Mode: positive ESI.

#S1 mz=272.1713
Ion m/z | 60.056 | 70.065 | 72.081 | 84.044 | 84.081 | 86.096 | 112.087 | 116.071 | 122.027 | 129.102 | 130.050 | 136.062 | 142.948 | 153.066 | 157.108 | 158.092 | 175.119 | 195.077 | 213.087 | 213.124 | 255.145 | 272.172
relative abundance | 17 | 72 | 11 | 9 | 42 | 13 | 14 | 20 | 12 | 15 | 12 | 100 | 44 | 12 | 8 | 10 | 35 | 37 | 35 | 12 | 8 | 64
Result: Assigned ions: 136.062 C5H6N5+, 70.065 C4H8N+. [M+H]+ of C11H21N5O3; probably Prolylarginine, N=C(N)NCCCC(NC(=O)C1CCCN1)C(=O)O or a near isomer. Confidence 0.72. Elutes at 0.3 min.
Ranked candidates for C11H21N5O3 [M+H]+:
  Prolylarginine, N=C(N)NCCCC(NC(=O)C1CCCN1)C(=O)O: 0.30
  NC(N)=NCCCC(N)C(=O)N1CCCC1C(=O)O: 0.11
  none of these: 0.59

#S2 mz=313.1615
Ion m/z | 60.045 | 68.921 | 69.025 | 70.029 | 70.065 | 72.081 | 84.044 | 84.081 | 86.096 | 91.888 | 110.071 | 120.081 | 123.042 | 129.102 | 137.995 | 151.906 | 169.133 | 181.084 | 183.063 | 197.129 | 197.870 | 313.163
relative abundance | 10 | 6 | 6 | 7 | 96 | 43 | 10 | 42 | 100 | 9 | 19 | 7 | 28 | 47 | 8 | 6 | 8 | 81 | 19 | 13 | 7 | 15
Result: Low-mass fragments fit 129.102 C6H13N2O+, 86.096 C5H12N+, 70.065 C4H8N+. Possible markers: 86.096 (leucine or isoleucine immonium), 70.065 (proline immonium). Tentative formulas, best first: C12H21N6O4+ 0.17. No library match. Elutes at 1.8 min.

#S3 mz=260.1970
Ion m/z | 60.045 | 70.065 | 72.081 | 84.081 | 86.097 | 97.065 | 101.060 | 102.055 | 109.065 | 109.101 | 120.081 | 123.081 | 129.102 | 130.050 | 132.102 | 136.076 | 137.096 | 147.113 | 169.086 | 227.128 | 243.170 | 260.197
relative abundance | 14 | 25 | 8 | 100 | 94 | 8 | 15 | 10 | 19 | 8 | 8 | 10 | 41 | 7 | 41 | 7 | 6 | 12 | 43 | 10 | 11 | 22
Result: Losses from the precursor: NH3 to 243.170. Assigned ions: 132.102 C6H14NO2+, 86.097 C5H12N+, 84.081 C5H10N+. Tentatively Lysyl-Isoleucine, CCC(C)C(NC(=O)C(N)CCCCN)C(=O)O or a related isomer (C12H25N3O3, [M+H]+). Confidence 0.55. Elutes at 2.1 min.

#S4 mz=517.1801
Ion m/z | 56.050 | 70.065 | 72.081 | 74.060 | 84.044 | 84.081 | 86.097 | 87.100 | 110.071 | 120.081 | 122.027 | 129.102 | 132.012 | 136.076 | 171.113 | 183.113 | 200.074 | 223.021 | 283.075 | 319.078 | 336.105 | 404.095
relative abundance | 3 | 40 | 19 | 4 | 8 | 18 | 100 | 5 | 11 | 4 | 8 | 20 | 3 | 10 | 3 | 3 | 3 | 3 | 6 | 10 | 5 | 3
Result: Low-mass fragments fit 129.102 C6H13N2O+, 86.097 C5H12N+, 70.065 C4H8N+. Possible markers: 86.097 (leucine or isoleucine immonium), 70.065 (proline immonium). Formula: undetermined. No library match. Elutes at 2.2 min.

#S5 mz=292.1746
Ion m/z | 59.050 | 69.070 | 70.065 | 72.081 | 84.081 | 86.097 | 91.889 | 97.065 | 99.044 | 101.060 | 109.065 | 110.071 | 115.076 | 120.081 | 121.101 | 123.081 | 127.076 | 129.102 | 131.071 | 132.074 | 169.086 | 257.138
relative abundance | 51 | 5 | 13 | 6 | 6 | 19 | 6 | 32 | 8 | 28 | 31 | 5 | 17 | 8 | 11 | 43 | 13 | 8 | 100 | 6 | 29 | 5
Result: Assigned ions: 131.071 C6H11O3+, 123.081 C8H11O+, 59.050 C3H7O+. Likely formula C13H22O6 ([M+NH4]+, ion C13H26NO6+). Confidence 0.78. Elutes at 2.6 min.

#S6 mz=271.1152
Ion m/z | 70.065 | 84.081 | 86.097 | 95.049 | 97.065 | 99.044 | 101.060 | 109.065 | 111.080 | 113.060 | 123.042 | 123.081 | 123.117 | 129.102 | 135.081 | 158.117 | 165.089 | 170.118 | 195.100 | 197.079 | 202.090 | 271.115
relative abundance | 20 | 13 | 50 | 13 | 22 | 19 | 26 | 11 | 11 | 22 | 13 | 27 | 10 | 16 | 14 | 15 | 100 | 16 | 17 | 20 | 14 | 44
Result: Low-mass fragments fit 113.060 C6H9O2+, 101.060 C5H9O2+, 86.097 C5H12N+. Possible markers: 86.097 (leucine or isoleucine immonium). Tentative formulas, best first: C9H15N6O4+ 0.20. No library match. Elutes at 2.7 min.

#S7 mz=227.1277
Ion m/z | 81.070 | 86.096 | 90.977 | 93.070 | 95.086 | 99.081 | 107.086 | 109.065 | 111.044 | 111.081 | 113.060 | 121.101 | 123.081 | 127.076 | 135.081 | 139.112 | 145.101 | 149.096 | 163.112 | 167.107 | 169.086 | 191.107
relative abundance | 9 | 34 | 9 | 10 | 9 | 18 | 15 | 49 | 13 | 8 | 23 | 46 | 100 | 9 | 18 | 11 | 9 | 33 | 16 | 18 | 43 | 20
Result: Losses from the precursor: 2 H2O to 191.107, C2H4O2 to 167.107, CH2O2 + H2O to 163.112. Low-mass fragments fit 123.081 C8H11O+, 121.101 C9H13+, 109.065 C7H9O+. Formula: undetermined. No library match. Elutes at 2.9 min.

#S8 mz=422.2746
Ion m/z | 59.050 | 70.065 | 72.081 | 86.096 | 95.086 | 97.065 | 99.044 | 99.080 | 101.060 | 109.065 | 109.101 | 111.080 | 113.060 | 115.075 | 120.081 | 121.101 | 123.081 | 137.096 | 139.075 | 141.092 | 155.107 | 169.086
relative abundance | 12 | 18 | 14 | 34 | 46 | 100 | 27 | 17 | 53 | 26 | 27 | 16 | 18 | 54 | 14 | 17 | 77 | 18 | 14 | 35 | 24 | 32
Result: Assigned ions: 141.092 C8H13O2+, 123.081 C8H11O+, 115.075 C6H11O2+, 101.060 C5H9O2+, 97.065 C6H9O+, 95.086 C7H11+. Tentative composition C20H40NO8+. Confidence 0.76. Elutes at 3.1 min.

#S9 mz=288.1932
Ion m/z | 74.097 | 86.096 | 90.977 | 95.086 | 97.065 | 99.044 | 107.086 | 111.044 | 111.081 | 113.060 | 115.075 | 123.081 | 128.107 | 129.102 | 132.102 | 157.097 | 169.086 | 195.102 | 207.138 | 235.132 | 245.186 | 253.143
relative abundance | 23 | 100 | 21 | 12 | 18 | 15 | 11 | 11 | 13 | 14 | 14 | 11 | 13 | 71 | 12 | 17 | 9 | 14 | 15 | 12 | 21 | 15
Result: Tentative composition C13H26N3O4+. This scan alone may not settle the call. Confidence 0.55. Elutes at 3.1 min.

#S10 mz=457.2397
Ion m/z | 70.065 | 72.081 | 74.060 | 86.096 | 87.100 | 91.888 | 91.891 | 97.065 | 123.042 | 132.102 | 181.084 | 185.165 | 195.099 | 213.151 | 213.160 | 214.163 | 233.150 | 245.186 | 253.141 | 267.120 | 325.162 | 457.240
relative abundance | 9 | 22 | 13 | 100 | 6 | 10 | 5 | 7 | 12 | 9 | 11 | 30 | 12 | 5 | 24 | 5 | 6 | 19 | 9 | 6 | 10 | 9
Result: Tentative composition C19H33N6O7+. The call may need more than this one scan. Confidence 0.53. Elutes at 3.1 min.

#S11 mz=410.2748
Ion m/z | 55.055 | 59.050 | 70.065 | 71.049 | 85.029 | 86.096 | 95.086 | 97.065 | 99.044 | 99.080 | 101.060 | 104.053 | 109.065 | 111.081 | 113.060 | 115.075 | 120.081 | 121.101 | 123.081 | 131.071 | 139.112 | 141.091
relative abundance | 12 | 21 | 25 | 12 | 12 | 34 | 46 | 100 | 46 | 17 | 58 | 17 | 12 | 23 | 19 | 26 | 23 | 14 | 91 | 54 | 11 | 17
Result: Fragment formulas: 123.081 C8H11O+, 101.060 C5H9O2+, 97.065 C6H9O+. Tentative composition C19H40NO8+. Confidence 0.82. Elutes at 3.1 min.

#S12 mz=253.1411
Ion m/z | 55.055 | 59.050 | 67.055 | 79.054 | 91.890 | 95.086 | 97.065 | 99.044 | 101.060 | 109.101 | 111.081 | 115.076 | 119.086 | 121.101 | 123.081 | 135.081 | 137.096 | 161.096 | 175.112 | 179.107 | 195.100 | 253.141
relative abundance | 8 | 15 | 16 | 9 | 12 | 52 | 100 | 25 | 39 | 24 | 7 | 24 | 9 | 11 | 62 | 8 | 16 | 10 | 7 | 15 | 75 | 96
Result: Fragments: 195.100 C9H16NaO3+, 123.081 C8H11O+, 97.065 C6H9O+. Tentative composition C12H22NaO4+. Confidence 0.51. Elutes at 3.1 min.

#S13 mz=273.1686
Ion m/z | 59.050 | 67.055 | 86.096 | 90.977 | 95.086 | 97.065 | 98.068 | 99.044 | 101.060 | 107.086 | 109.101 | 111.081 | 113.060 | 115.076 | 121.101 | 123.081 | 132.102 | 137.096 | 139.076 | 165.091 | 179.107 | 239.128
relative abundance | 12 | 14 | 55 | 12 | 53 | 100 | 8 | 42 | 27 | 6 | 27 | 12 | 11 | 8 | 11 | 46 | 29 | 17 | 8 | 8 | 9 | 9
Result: Low-mass fragments fit 97.065 C6H9O+, 95.086 C7H11+, 86.096 C5H12N+. Possible markers: 86.096 (leucine or isoleucine immonium). Formula: undetermined. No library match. Elutes at 3.2 min.

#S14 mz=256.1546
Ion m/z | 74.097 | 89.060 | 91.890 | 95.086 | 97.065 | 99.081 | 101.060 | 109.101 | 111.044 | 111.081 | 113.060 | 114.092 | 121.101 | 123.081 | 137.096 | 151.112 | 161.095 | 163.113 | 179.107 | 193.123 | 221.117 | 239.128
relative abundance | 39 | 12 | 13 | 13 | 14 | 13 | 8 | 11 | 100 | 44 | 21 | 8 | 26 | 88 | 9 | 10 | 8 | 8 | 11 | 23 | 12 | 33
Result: Losses from the precursor: NH3 to 239.128, H2O + NH3 to 221.117. Tentative composition C13H22NO4+. This scan alone may not settle the call. Confidence 0.81. Elutes at 3.3 min.

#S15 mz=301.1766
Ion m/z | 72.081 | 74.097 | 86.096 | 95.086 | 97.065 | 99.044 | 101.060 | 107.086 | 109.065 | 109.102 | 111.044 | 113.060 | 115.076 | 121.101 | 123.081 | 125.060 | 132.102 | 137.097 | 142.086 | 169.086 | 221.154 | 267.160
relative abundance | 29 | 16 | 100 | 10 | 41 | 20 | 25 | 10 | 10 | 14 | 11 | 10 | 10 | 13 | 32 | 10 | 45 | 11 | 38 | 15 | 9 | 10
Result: Likely formula C14H24N2O5 ([M+H]+, ion C14H25N2O5+). This scan alone may not settle the call. Confidence 0.76. Elutes at 3.4 min.

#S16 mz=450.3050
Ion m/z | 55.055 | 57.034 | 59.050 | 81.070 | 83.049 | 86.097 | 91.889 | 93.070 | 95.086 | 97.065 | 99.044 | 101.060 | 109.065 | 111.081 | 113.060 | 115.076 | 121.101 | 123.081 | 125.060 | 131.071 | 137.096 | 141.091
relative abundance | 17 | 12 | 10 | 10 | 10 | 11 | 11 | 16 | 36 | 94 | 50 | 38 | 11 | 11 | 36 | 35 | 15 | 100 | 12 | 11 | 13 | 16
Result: Low-mass fragments fit 123.081 C8H11O+, 99.044 C5H7O2+, 97.065 C6H9O+. Tentative formulas, best first: C22H44NO8+ 0.41. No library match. Elutes at 3.5 min.

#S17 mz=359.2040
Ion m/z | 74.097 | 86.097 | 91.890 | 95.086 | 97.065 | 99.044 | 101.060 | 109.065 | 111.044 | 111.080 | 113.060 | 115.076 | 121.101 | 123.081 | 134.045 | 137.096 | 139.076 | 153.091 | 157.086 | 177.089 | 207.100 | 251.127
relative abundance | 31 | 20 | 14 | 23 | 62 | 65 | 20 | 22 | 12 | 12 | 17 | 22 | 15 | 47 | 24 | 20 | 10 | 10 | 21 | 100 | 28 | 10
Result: Low-mass fragments fit 123.081 C8H11O+, 99.044 C5H7O2+, 97.065 C6H9O+. Formula: undetermined. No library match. Elutes at 3.7 min.

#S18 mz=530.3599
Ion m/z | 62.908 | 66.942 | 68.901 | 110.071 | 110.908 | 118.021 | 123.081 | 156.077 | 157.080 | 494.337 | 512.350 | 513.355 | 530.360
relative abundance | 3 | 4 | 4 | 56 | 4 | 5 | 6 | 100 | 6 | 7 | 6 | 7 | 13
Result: Assigned ions: 494.337 C30H44N3O3+, 156.077 C6H10N3O2+, 123.081 C8H11O+, 110.071 C5H8N3+. [M+H]+ of C30H47N3O5; probably His-CDCA, CC(CCC(=O)NC(Cc1cnc[nH]1)C(=O)O)C1CCC2C3C(O)CC4CC(O)CCC4(C)C3CCC12C or a near isomer. Confidence 0.81. Elutes at 3.8 min.

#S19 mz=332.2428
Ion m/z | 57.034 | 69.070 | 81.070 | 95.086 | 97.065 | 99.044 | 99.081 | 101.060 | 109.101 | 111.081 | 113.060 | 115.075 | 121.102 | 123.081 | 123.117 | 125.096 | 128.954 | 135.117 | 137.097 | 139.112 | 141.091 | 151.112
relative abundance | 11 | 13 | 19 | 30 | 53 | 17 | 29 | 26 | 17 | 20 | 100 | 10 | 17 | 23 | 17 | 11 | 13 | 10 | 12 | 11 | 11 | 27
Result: Low-mass fragments fit 113.060 C6H9O2+, 97.065 C6H9O+, 95.086 C7H11+. Tentative formulas, best first: C17H34NO5+ 0.84. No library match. Elutes at 3.9 min.

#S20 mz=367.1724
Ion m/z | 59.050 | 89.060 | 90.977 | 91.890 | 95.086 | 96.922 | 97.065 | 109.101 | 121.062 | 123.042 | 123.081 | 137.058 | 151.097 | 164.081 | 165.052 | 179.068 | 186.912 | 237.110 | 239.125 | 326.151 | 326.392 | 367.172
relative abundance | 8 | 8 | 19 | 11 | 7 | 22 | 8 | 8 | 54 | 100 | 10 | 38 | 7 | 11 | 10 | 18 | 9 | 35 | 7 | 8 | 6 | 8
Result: Fragments: 123.042 C5H8NaO2+, 121.062 C6H10NaO+. Likely formula C17H28O7 ([M+Na]+, ion C17H28NaO7+). Confidence 0.71. Elutes at 4.6 min.

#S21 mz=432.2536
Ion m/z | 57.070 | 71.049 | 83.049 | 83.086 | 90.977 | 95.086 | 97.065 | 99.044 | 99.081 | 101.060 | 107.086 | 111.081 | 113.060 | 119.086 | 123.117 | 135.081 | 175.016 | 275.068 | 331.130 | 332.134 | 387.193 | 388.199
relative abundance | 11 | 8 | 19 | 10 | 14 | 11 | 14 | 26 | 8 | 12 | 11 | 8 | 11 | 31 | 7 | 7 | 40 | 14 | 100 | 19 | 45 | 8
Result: Low-mass fragments fit 119.086 C9H11+, 99.044 C5H7O2+, 83.049 C5H7O+. Formula: undetermined. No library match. Elutes at 4.7 min.

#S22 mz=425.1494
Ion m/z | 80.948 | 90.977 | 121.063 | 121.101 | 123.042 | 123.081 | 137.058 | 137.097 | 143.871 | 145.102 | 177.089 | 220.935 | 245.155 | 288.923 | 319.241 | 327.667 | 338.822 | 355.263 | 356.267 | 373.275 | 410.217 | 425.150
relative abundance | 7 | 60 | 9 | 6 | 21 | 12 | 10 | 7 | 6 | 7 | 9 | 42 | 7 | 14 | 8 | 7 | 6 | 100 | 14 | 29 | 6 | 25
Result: Low-mass fragments fit 145.102 C11H13+, 137.097 C9H13O+, 123.081 C8H11O+. Formula: undetermined. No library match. Elutes at 4.7 min.

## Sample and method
Species: Bifidobacterium breve
Instrument: Q Exactive
Preparation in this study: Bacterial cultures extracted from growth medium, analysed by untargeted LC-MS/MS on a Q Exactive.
This injection: treatment: bile acids added; material: bacterial culture; strain: G001025175 | Bifidobacterium breve EX336960VC19; time: 72 h
Data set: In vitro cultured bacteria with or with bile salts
